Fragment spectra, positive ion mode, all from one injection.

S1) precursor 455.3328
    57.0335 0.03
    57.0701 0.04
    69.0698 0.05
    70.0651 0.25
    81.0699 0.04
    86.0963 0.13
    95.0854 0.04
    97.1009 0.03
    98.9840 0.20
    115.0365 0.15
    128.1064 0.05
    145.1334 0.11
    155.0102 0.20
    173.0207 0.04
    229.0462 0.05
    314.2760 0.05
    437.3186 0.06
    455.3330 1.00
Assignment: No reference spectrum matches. No formula scored well. By mass alone: 145.1334 C7H17N2O+, 97.1009 C7H13+, 95.0854 C7H11+, 86.0963 C5H12N+, 81.0699 C6H9+, 70.0651 C4H8N+, 69.0698 C5H9+, 57.0701 C4H9+, 57.0335 C3H5O+. Retention 8.0 min.

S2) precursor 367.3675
    55.0544 0.06 <C4H7+>
    67.0543 0.05 <C5H7+>
    69.0698 0.14 <C5H9+>
    79.0541 0.03
    81.0697 0.04
    83.0855 0.05 <C6H11+>
    86.0962 1.00 <C5H12N+>
    93.0698 0.03
    95.0854 0.04
    97.1010 0.03
    103.1228 0.05 <C5H15N2+>
    121.1012 0.04
    308.2952 0.04
    350.3414 0.06 <C23H44NO+ (loss of NH3)>
    367.3683 0.73 <C23H47N2O+ (precursor)>
Assignment: Likely the lipid FA 18:1 amide of cadaverine (C23H46N2O, [M+H]+). (p = 0.71). Retention 6.9 min.

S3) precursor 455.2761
    55.0543 0.06 <C4H7+>
    57.0336 0.13 <C3H5O+>
    57.0700 0.08 <C4H9+>
    69.0698 0.12 <C5H9+>
    71.0853 0.04
    81.0696 0.08 <C6H9+>
    83.0854 0.09 <C6H11+>
    93.0695 0.04 <C7H9+>
    95.0853 0.07 <C7H11+>
    97.1009 0.07 <C7H13+>
    98.9839 1.00 <H4O4P+>
    107.0853 0.05 <C8H11+>
    109.1012 0.06 <C8H13+>
    121.1008 0.04
    155.0100 0.99 <C3H8O5P+>
    165.0906 0.05 <C10H13O2+>
    173.0205 0.18 <C3H10O6P+>
    229.0462 0.23 <C6H14O7P+>
Assignment: A weak lead: LPG O-15:1, C21H43O8P, [M+H]+. (p = 0.69). Retention 6.7 min.

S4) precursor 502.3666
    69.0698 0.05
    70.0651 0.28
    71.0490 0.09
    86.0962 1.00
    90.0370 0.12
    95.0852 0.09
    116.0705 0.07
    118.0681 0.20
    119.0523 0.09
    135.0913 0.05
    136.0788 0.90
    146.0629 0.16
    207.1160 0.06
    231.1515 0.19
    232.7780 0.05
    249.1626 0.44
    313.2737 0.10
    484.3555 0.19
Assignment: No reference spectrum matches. Candidate ion formulas, none certain: C26H52N3O4S+ (92% of fragment height). Neutral losses: H2O to 484.3555. By mass alone: 135.0913 C8H11N2+, 116.0705 C5H10NO2+, 95.0852 C7H11+, 86.0962 C5H12N+, 71.0490 C4H7O+, 70.0651 C4H8N+, 69.0698 C5H9+. Retention 7.5 min.

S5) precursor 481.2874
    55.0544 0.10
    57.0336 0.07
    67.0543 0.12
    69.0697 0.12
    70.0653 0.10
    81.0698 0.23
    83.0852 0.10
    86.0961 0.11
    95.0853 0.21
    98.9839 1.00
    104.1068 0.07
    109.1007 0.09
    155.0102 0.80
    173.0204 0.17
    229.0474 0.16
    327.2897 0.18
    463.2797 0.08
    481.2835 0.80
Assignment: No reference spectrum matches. Candidate ion formulas, none certain: C23H42N2NaO7+ (91% of fragment height). By mass alone: 109.1007 C8H13+, 104.1068 C5H14NO+, 95.0853 C7H11+, 86.0961 C5H12N+, 83.0852 C6H11+, 81.0698 C6H9+, 70.0653 C4H8N+, 69.0697 C5H9+, 67.0543 C5H7+, 57.0336 C3H5O+, 55.0544 C4H7+. Retention 8.0 min.

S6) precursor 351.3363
    55.0543 0.13 <C4H7+>
    67.0541 0.16 <C5H7+>
    69.0699 0.09 <C5H9+>
    72.0806 0.94 <C4H10N+>
    79.0542 0.06 <C6H7+>
    81.0696 0.16 <C6H9+>
    91.0541 0.05 <C7H7+>
    93.0698 0.09 <C7H9+>
    95.0851 0.12 <C7H11+>
    107.0854 0.04 <C8H11+>
    109.1012 0.06 <C8H13+>
    119.0856 0.07 <C9H11+>
    121.1003 0.05 <C9H13+>
    133.1005 0.04 <C10H13+>
    259.2057 0.06
    311.9948 0.05
    334.3090 0.44 <C22H40NO+ (loss of NH3)>
    351.3360 1.00 <C22H43N2O+ (precursor)>
Assignment: A weak lead: FA 18:2 amide of putrescine, C22H42N2O, [M+H]+. (p = 0.65). Retention 6.6 min.

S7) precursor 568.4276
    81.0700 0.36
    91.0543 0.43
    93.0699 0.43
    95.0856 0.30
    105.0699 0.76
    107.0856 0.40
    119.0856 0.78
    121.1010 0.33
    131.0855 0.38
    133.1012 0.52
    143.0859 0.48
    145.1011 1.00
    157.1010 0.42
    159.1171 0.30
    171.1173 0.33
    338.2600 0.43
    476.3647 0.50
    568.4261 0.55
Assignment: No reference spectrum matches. Candidate ion formulas, none certain: C36H59NO2P+ (100% of fragment height). By mass alone: 159.1171 C12H15+, 157.1010 C12H13+, 145.1011 C11H13+, 143.0859 C11H11+, 133.1012 C10H13+, 131.0855 C10H11+, 121.1010 C9H13+, 119.0856 C9H11+, 107.0856 C8H11+, 105.0699 C8H9+, 95.0856 C7H11+, 93.0699 C7H9+, 91.0543 C7H7+, 81.0700 C6H9+. Retention 9.0 min.

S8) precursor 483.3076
    55.0543 0.13 <C4H7+>
    57.0336 0.12 <C3H5O+>
    57.0700 0.12 <C4H9+>
    67.0542 0.09 <C5H7+>
    69.0697 0.12 <C5H9+>
    81.0697 0.10 <C6H9+>
    83.0853 0.11 <C6H11+>
    86.0961 0.09
    95.0853 0.12 <C7H11+>
    97.1010 0.08 <C7H13+>
    98.9839 1.00 <H4O4P+>
    104.1067 0.12
    155.0100 0.89 <C3H8O5P+>
    173.0203 0.17 <C3H10O6P+>
    184.0732 0.10
    229.0468 0.15 <C6H14O7P+>
    285.2411 0.06 <C17H33O3+>
    311.2567 0.28 <C19H35O3+>
Assignment: Ion C23H48O8P+, likely [M+H]+ of C23H47O8P; structure open. Likely class: Glycerophospholipids. (p = 0.92). Retention 7.4 min.

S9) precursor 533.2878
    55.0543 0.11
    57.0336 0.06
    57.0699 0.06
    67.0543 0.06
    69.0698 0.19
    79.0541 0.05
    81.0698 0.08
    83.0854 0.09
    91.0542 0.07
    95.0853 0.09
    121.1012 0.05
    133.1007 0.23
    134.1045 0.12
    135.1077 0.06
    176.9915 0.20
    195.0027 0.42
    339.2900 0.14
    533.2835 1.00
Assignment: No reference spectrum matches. No formula scored well. By mass alone: 133.1007 C10H13+, 121.1012 C9H13+, 95.0853 C7H11+, 91.0542 C7H7+, 83.0854 C6H11+, 81.0698 C6H9+, 79.0541 C6H7+, 69.0698 C5H9+, 67.0543 C5H7+, 57.0699 C4H9+, 57.0336 C3H5O+, 55.0543 C4H7+. Retention 8.6 min.

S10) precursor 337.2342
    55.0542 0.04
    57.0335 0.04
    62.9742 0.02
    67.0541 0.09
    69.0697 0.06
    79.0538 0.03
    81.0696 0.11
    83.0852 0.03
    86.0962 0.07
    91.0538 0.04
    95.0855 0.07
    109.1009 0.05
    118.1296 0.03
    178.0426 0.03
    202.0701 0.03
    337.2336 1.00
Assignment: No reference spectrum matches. No formula scored well. By mass alone: 109.1009 C8H13+, 95.0855 C7H11+, 91.0538 C7H7+, 86.0962 C5H12N+, 83.0852 C6H11+, 81.0696 C6H9+, 79.0538 C6H7+, 69.0697 C5H9+, 67.0541 C5H7+, 57.0335 C3H5O+, 55.0542 C4H7+. Retention 6.3 min.

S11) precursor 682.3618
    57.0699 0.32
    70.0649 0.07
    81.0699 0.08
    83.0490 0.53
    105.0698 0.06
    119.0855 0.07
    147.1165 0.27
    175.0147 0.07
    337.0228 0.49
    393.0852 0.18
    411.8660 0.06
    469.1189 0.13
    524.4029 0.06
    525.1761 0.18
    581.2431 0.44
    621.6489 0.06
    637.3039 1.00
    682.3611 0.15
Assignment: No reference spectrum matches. No formula scored well. Neutral losses: C2H7N to 637.3039. By mass alone: 147.1165 C11H15+, 119.0855 C9H11+, 105.0698 C8H9+, 83.0490 C5H7O+, 81.0699 C6H9+, 70.0649 C4H8N+, 57.0699 C4H9+. Retention 8.4 min.

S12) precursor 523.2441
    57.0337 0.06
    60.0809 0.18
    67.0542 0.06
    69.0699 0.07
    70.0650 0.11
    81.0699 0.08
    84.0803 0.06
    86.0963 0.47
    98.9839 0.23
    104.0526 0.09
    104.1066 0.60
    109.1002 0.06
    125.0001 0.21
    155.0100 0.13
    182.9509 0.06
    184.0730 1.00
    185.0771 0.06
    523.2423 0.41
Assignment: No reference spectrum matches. No formula scored well. By mass alone: 109.1002 C8H13+, 104.1066 C5H14NO+, 86.0963 C5H12N+, 84.0803 C5H10N+, 81.0699 C6H9+, 70.0650 C4H8N+, 69.0699 C5H9+, 67.0542 C5H7+, 60.0809 C3H10N+, 57.0337 C3H5O+. Retention 8.0 min.

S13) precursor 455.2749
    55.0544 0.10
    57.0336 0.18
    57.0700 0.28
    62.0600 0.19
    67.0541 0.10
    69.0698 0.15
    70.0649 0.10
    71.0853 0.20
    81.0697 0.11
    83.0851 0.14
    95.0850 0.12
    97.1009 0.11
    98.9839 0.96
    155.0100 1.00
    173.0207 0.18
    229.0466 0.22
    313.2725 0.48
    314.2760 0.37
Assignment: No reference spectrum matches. No formula scored well. By mass alone: 97.1009 C7H13+, 95.0850 C7H11+, 83.0851 C6H11+, 81.0697 C6H9+, 71.0853 C5H11+, 70.0649 C4H8N+, 69.0698 C5H9+, 67.0541 C5H7+, 62.0600 C2H8NO+, 57.0700 C4H9+, 57.0336 C3H5O+, 55.0544 C4H7+. Retention 7.6 min.

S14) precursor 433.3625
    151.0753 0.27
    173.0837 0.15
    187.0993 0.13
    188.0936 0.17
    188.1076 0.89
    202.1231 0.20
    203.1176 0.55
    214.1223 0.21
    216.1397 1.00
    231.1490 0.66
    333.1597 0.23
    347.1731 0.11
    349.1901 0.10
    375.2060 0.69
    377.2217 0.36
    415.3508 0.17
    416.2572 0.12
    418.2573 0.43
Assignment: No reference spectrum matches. No formula scored well. Neutral losses: H2O to 415.3508. By mass alone: 151.0753 C9H11O2+. Retention 9.0 min.

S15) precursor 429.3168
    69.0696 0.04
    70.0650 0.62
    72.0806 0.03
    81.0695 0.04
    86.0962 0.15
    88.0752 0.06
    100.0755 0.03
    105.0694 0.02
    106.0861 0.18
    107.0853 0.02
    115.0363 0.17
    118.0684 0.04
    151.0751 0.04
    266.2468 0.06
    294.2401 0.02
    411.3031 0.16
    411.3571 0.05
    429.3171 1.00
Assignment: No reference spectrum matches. No formula scored well. By mass alone: 106.0861 C4H12NO2+, 100.0755 C5H10NO+, 88.0752 C4H10NO+, 86.0962 C5H12N+, 81.0695 C6H9+, 70.0650 C4H8N+, 69.0696 C5H9+. Retention 8.0 min.

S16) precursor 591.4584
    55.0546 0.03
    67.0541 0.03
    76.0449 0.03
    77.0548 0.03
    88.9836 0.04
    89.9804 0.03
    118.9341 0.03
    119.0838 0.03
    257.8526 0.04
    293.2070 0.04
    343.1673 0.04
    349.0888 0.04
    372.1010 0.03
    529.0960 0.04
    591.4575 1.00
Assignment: Tentative composition C34H64NaO6+. This ion alone may not settle the call. Retention 8.5 min.

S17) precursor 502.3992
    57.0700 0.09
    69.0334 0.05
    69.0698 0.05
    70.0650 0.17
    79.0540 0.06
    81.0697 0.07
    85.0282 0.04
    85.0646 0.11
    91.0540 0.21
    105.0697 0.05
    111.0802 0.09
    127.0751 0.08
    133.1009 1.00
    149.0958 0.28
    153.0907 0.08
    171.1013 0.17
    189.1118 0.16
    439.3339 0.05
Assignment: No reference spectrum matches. Candidate ion formulas, none certain: C30H52N3O3+ (91% of fragment height); C28H57NO4P+ (100% of fragment height). By mass alone: 171.1013 C9H15O3+, 149.0958 C10H13O+, 133.1009 C10H13+, 127.0751 C7H11O2+, 111.0802 C7H11O+, 91.0540 C7H7+, 85.0646 C5H9O+, 81.0697 C6H9+, 79.0540 C6H7+, 70.0650 C4H8N+, 69.0698 C5H9+, 57.0700 C4H9+. Retention 8.3 min.

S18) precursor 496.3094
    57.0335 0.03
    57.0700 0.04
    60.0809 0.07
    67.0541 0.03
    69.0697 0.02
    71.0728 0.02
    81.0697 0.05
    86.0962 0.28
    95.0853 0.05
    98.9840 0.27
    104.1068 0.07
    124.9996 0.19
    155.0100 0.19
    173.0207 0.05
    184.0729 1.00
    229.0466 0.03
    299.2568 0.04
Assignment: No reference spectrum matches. No formula scored well. By mass alone: 104.1068 C5H14NO+, 86.0962 C5H12N+, 60.0809 C3H10N+. Retention 7.4 min.

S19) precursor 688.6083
    55.0544 0.07 <C4H7+>
    57.0337 0.09 <C3H5O+>
    57.0701 0.30 <C4H9+>
    67.0543 0.10 <C5H7+>
    69.0699 0.06 <C5H9+>
    71.0856 0.19 <C5H11+>
    81.0699 0.18 <C6H9+>
    83.0855 0.12 <C6H11+>
    85.1012 0.13 <C6H13+>
    95.0855 0.21 <C7H11+>
    97.1015 0.07 <C7H13+>
    109.1013 0.10 <C8H13+>
    111.1170 0.04 <C8H15+>
    123.1168 0.05 <C9H15+>
    239.2369 0.12 <C16H31O+>
    257.2448 0.04
    266.2825 0.04 <C18H36N+>
    313.2732 1.00 <C19H37O3+>
Assignment: Ion C40H82NO7+, likely [M+NH4]+ of C40H78O7; structure open. Likely class: Glycerolipids. (p = 0.90). Retention 9.0 min.
Ranked candidates for C40H78O7 [M+NH4]+: CCCCCCCCCCCCCCCCCC(=O)OCC(O)COCC(O)COC(=O)CCCCCCCCCCCCCCC (in silico) (6%); CCCCCCCCCCCCCCCCCC(=O)OCC(COC(=O)CCCCCCCCCCCCCCC)OCC(O)CO (4%); CCCCCCCCCCCCCCCCCC(=O)OCC(CO)OC(CO)COC(=O)CCCCCCCCCCCCCCC (4%); not listed (86%)

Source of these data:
Organism: Mus musculus
Mass spectrometer: Q Exactive
Study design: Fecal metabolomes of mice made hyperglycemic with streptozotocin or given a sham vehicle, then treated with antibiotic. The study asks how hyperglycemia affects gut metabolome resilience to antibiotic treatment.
Strain: C57BL/6J
Method: Q Exactive
Material: feces
Title: Hyperglycemic Gut Antibiotic Resilience
Accession: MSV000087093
